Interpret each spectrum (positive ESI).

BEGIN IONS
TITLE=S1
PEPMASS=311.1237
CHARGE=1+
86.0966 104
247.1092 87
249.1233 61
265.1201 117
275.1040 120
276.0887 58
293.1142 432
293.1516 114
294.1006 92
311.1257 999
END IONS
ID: C14H19N2O6+; most likely C14H18N2O6 as [M+H]+. No structure assigned. Estimated probability 0.87. Elutes at 1.1 min.
Peak formulas, by exact mass: 311.1257 = C14H19N2O6+ precursor | 293.1142 = C14H17N2O5+ (H2O lost) | 249.1233 = C13H17N2O3+ (CH2O3 lost) | 86.0966 = C5H12N+

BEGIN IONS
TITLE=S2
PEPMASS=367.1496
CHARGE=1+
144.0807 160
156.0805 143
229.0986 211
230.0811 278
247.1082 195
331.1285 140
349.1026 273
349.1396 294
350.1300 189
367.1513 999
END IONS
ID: Neutral losses: H2O to 349.1396, 2 H2O to 331.1285. Small ions: 156.0805 C11H10N+, 144.0807 C10H10N+. Elutes at 2.2 min.

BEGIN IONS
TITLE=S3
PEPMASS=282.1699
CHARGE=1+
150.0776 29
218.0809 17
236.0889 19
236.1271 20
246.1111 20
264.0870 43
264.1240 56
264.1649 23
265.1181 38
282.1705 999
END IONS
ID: Best ion formula, uncertain: C15H24NO4+. This scan alone may not settle the call. Elutes at 2.2 min.

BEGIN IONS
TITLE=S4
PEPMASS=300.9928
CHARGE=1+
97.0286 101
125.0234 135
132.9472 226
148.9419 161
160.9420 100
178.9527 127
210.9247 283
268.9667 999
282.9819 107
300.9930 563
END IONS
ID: Likely inorganic or metal-containing ion. Estimated probability 0.80. Elutes at 1.1 min.

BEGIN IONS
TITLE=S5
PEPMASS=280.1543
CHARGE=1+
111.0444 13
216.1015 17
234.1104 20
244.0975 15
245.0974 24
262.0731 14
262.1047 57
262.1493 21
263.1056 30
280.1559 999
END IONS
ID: Ion formula C15H22NO4+; adduct and structure open. This scan alone may not settle the call. Elutes at 2.1 min.

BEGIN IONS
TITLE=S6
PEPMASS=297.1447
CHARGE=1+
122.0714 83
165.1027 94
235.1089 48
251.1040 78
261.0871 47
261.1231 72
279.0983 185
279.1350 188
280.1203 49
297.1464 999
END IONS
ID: Best ion formula, uncertain: C14H21N2O5+. This scan alone may not settle the call. Estimated probability 0.75. Elutes at 1.2 min.
Peak formulas, by exact mass: 297.1464 = C14H21N2O5+ precursor | 279.1350 = C14H19N2O4+ (H2O lost) | 261.1231 = C14H17N2O3+ (2 H2O lost) | 165.1027 = C9H13N2O+ (C5H8O4 lost)

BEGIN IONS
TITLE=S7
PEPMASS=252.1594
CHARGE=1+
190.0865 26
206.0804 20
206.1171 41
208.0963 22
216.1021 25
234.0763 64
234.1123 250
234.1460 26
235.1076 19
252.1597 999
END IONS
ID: Best ion formula, uncertain: C14H22NO3+. Elutes at 2.2 min.

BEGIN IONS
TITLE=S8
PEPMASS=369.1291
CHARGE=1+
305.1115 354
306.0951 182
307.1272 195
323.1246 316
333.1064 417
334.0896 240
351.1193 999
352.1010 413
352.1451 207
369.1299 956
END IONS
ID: Ion formula C16H21N2O8+; adduct and structure open. This scan alone may not settle the call. Estimated probability 0.92. Elutes at 2.1 min.
Peak formulas, by exact mass: 369.1299 = C16H21N2O8+ precursor | 351.1193 = C16H19N2O7+ (H2O lost) | 323.1246 = C15H19N2O6+ (CH2O2 lost) | 305.1115 = C12H19NO8+•

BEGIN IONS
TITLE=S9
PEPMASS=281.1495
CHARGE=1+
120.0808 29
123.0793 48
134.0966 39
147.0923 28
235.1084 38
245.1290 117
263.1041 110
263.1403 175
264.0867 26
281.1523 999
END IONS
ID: Neutral losses: 2 H2O to 245.1290, C2H6O to 235.1084. Small ions: 134.0966 C9H12N+, 120.0808 C8H10N+. Often a marker: 120.0808 (phenylalanine immonium); isomers are possible. Elutes at 2.2 min.

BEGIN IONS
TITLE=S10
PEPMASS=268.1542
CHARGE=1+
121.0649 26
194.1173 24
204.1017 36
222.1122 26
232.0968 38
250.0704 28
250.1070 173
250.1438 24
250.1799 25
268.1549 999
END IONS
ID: Ion formula C14H22NO4+; adduct and structure open. Elutes at 2.4 min.

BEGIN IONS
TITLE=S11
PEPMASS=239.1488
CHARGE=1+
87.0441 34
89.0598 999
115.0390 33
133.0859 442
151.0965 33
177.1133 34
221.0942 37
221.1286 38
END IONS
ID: [M+H]+ of C10H22O6, probably pentaethylene glycol, OCCOCCOCCOCCOCCO. Likely class: Organooxygen compounds. Estimated probability 0.85. Elutes at 2.3 min.
Candidates for C10H22O6 [M+H]+, with the chance of each: pentaethylene glycol, OCCOCCOCCOCCOCCO (85%) | none of these (15%)
Peak formulas, by exact mass: 133.0859 = C6H13O3+ (*CCOCCOCCO) | 89.0598 = C4H9O2+ (*CCOCCO)

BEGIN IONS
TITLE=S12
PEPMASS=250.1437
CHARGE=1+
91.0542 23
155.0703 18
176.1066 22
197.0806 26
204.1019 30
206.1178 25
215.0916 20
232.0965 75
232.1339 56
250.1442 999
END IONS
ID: Ion formula C14H20NO3+; adduct and structure open. Estimated probability 1.00. Elutes at 2.3 min.
Peak formulas, by exact mass: 250.1442 = C14H20NO3+ precursor | 232.1339 = C14H18NO2+ (H2O lost) | 206.1178 = C12H16NO2+ (C2H4O lost) | 204.1019 = C12H14NO2+ (C2H6O lost) | 176.1066 = C11H14NO+ (C3H6O2 lost) | 155.0703 = C8H11O3+ (C6H9N lost) | 91.0542 = C7H7+ (C7H13NO3 lost)

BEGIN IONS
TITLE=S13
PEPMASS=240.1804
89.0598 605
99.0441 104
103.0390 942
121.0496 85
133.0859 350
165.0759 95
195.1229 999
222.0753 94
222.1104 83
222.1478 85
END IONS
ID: C10H26NO5+; most likely C10H22O5 as [M+NH4]+. No structure assigned. Estimated probability 0.81. Elutes at 2.2 min.
Peak formulas, by exact mass: 195.1229 = C8H19O5+ (C2H7N lost) | 121.0496 = C4H9O4+ (C6H17NO lost) | 103.0390 = C4H7O3+ (C6H19NO2 lost) | 99.0441 = C5H7O2+ (C5H19NO3 lost) | 89.0598 = C4H9O2+ (C6H17NO3 lost)

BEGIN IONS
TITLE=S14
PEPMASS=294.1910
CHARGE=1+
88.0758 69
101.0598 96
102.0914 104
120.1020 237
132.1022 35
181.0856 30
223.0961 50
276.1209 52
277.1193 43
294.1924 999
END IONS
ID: Best ion formula, uncertain: C13H28NO6+. Estimated probability 0.65. Elutes at 2.2 min.
Peak formulas, by exact mass: 294.1924 = C13H28NO6+ precursor | 181.0856 = C10H13O3+ (C3H15NO3 lost) | 132.1022 = C6H14NO2+ (C7H14O4 lost) | 120.1020 = C5H14NO2+ (C8H14O4 lost) | 102.0914 = C5H12NO+ (C8H16O5 lost) | 101.0598 = C5H9O2+ (C8H19NO4 lost) | 88.0758 = C4H10NO+

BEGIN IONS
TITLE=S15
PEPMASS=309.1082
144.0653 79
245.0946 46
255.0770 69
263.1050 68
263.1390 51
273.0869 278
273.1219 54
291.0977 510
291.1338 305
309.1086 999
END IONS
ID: C14H17N2O6+; most likely C14H16N2O6 as [M+H]+. No structure assigned. Estimated probability 0.87. Elutes at 2.2 min.
Peak formulas, by exact mass: 309.1086 = C14H17N2O6+ precursor | 291.0977 = C14H15N2O5+ (H2O lost) | 273.0869 = C14H13N2O4+ (2 H2O lost) | 255.0770 = C14H11N2O3+ (3 H2O lost) | 144.0653 = C6H10NO3+ (C8H7NO3 lost)

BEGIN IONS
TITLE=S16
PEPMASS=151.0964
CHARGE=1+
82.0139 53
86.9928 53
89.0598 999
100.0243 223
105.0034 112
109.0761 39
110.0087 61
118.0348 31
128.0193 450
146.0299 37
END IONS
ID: [M+H]+ of C6H14O4, probably Triethylene glycol, OCCOCCOCCO. Likely class: Organooxygen compounds. Estimated probability 0.80. Elutes at 1.1 min.
Candidates for C6H14O4 [M+H]+, with the chance of each: Triethylene glycol, OCCOCCOCCO (80%) | none of these (20%)
Peak formulas, by exact mass: 89.0598 = C4H9O2+ (*CCOCCO)

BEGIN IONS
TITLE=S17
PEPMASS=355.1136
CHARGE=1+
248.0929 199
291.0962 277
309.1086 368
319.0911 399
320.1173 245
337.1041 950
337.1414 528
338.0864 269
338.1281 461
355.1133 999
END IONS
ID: C15H19N2O8+; most likely C15H18N2O8 as [M+H]+. No structure assigned. Estimated probability 0.85. Elutes at 1.1 min.
Peak formulas, by exact mass: 355.1133 = C15H19N2O8+ precursor | 338.0864 = C15H16NO8+ (NH3 lost) | 337.1041 = C15H17N2O7+ (H2O lost) | 309.1086 = C14H17N2O6+ (CH2O2 lost)

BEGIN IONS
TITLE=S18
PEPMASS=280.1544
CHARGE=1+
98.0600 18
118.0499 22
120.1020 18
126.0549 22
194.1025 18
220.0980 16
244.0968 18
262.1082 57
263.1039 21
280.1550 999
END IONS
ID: Best ion formula, uncertain: C15H22NO4+. Estimated probability 0.88. Elutes at 1.1 min.
Peak formulas, by exact mass: 280.1550 = C15H22NO4+ precursor | 126.0549 = C6H8NO2+ (C9H14O2 lost) | 120.1020 = C5H14NO2+ (C10H8O2 lost) | 118.0499 = C4H8NO3+ (C11H14O lost) | 98.0600 = C5H8NO+ (C10H14O3 lost)

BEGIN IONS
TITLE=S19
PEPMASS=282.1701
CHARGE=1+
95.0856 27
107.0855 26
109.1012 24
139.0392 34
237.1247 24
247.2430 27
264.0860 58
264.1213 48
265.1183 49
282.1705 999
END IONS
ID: Ion formula C15H24NO4+; adduct and structure open. Estimated probability 0.91. Elutes at 1.3 min.
Peak formulas, by exact mass: 282.1705 = C15H24NO4+ precursor | 139.0392 = C7H7O3+ (C8H17NO lost) | 109.1012 = C8H13+ (C7H11NO4 lost) | 107.0855 = C8H11+ (C7H13NO4 lost) | 95.0856 = C7H11+ (C8H13NO4 lost)

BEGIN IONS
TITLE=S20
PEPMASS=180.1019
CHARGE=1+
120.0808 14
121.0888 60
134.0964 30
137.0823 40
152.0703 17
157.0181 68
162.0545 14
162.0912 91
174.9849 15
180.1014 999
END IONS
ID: C10H14NO2+; most likely C10H13NO2 as [M+H]+. No structure assigned. Estimated probability 0.83. Elutes at 1.1 min.
Peak formulas, by exact mass: 180.1014 = C10H14NO2+ precursor | 162.0912 = C10H12NO+ (H2O lost) | 152.0703 = C8H10NO2+ (C2H4 lost) | 134.0964 = C9H12N+ (CH2O2 lost) | 121.0888 = C8H11N+• | 120.0808 = C8H10N+ (C2H4O2 lost)

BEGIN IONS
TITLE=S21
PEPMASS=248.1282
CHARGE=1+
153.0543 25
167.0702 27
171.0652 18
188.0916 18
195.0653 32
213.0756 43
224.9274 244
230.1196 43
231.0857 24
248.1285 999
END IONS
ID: Ion formula C14H18NO3+; adduct and structure open. This scan alone may not settle the call. Elutes at 1.2 min.

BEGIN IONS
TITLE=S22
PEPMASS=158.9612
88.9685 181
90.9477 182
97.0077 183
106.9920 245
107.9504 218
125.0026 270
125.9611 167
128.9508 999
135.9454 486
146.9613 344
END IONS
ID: Likely iron adduct ion: FeC3H5NO3+. Estimated probability 0.97. Elutes at 1.4 min.

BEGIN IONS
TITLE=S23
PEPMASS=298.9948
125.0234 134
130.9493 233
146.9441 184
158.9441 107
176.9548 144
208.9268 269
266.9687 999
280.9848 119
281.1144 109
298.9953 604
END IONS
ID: Formula candidates: C11H8O8P+ (41% of fragment height). Neutral losses: H2O to 280.9848, CH4O to 266.9687. Small ions: 125.0234 C6H5O3+. Elutes at 1.1 min.

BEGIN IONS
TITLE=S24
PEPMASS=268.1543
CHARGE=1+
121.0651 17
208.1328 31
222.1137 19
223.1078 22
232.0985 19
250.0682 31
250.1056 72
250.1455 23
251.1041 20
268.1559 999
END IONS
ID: Ion formula C14H22NO4+; adduct and structure open. Elutes at 1.1 min.

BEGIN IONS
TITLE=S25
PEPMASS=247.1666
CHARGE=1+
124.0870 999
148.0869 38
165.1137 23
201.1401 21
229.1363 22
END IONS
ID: Best ion formula, uncertain: C12H19N6+. Estimated probability 0.74. Elutes at 2.3 min.
Peak formulas, by exact mass: 124.0870 = C6H10N3+ (C6H9N3 lost)

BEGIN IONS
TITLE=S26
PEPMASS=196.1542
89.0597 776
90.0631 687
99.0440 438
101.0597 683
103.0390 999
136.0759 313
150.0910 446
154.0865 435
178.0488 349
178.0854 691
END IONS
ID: Best ion formula, uncertain: C8H22NO4+. Elutes at 1.4 min.

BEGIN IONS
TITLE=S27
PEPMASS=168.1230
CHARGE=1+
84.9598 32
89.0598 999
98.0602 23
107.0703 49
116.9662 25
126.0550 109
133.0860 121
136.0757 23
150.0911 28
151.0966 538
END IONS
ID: [M+NH4]+ of C6H14O4, probably Triethylene glycol, OCCOCCOCCO. Likely class: Organooxygen compounds. Estimated probability 0.79. Elutes at 1.3 min.
Candidates for C6H14O4 [M+NH4]+, with the chance of each: Triethylene glycol, OCCOCCOCCO (79%) | none of these (21%)
Peak formulas, by exact mass: 151.0966 = C6H15O4+ (NH3 lost) | 133.0860 = C6H13O3+ (H2O + NH3 lost) | 107.0703 = C4H11O3+ (*OCCOCCO) | 89.0598 = C4H9O2+ (*CCOCCO)

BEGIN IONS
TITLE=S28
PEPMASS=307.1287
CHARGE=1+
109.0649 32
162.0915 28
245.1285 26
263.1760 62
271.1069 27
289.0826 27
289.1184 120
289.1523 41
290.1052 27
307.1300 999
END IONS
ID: Best ion formula, uncertain: C15H19N2O5+. Estimated probability 0.81. Elutes at 1.2 min.
Peak formulas, by exact mass: 307.1300 = C15H19N2O5+ precursor | 289.1184 = C15H17N2O4+ (H2O lost) | 271.1069 = C15H15N2O3+ (2 H2O lost) | 245.1285 = C14H17N2O2+ (CH2O3 lost) | 162.0915 = C10H12NO+ (C5H7NO4 lost) | 109.0649 = C7H9O+ (C8H10N2O4 lost)

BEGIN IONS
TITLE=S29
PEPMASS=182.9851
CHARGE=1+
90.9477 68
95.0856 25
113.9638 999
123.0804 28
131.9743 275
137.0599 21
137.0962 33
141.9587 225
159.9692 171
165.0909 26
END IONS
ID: Likely inorganic or metal-containing ion. This scan alone may not settle the call. Estimated probability 0.78. Elutes at 1.6 min.

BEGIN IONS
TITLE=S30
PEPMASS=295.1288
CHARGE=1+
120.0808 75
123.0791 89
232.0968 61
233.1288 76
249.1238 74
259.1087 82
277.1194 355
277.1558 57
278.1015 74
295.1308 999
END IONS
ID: Ion formula C14H19N2O5+; adduct and structure open. Elutes at 2.4 min.

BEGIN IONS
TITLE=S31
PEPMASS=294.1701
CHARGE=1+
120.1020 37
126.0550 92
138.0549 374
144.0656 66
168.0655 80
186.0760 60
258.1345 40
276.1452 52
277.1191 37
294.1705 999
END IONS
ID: Best ion formula, uncertain: C16H24NO4+. Estimated probability 0.84. Elutes at 1.1 min.
Peak formulas, by exact mass: 294.1705 = C16H24NO4+ precursor | 186.0760 = C8H12NO4+ (C8H12 lost) | 168.0655 = C8H10NO3+ (C8H14O lost) | 144.0656 = C6H10NO3+ (C10H14O lost) | 138.0549 = C7H8NO2+ (C9H16O2 lost) | 126.0550 = C6H8NO2+ (C10H16O2 lost) | 120.1020 = C5H14NO2+ (C11H10O2 lost)

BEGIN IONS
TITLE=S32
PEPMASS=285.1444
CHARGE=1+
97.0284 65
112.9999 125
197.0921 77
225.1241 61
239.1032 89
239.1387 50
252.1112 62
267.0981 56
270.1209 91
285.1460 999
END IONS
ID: C13H21N2O5+; most likely C13H20N2O5 as [M+H]+. No structure assigned. Likely class: Carboxylic acids and derivatives. Estimated probability 0.93. Elutes at 1.1 min.
Candidates for C13H20N2O5 [M+H]+, with the chance of each: Palythene, CC=CNC1=C(OC)C(=NCC(=O)O)CC(O)(CO)C1 (30%) | none of these (70%)
Peak formulas, by exact mass: 285.1460 = C13H21N2O5+ precursor | 270.1209 = C12H18N2O5+• | 252.1112 = C12H16N2O4+• | 239.1387 = C12H19N2O3+ (CH2O2 lost) | 239.1032 = C11H15N2O4+ (C2H6O lost) | 225.1241 = C11H17N2O3+ (C2H4O2 lost) | 197.0921 = C9H13N2O3+ (C4H8O2 lost) | 97.0284 = C5H5O2+ (C8H16N2O3 lost)

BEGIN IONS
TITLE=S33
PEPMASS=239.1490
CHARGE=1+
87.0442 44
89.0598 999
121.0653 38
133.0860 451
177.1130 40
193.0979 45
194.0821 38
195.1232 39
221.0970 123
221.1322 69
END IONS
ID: Formula candidates: C10H23O6+ (56% of fragment height). Top candidate: [M+H]+ of C10H22O6. Under C10H23O6+: assigned ions: 133.0860 C6H13O3+, 89.0598 C4H9O2+, 87.0442 C4H7O2+. Elutes at 1.1 min.

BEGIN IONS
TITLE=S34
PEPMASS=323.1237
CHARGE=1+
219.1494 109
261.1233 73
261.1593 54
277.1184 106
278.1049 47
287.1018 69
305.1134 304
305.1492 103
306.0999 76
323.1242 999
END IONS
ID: Ion formula C15H19N2O6+; adduct and structure open. This scan alone may not settle the call. Estimated probability 0.95. Elutes at 2.1 min.
Peak formulas, by exact mass: 323.1242 = C15H19N2O6+ precursor | 305.1134 = C15H17N2O5+ (H2O lost) | 287.1018 = C15H15N2O4+ (2 H2O lost) | 277.1184 = C14H17N2O4+ (CH2O2 lost) | 261.1233 = C14H17N2O3+ (CH2O3 lost)

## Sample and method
Source given for the study: environmental samples
Acquired on: Q Exactive
Study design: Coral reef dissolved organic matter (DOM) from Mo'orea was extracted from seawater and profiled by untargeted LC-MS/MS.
Material: seawater DOM (PPL extract)
Method: Q Exactive LC-MS/MS, PPL extract
Setting: coral reef, Mo'orea
Study: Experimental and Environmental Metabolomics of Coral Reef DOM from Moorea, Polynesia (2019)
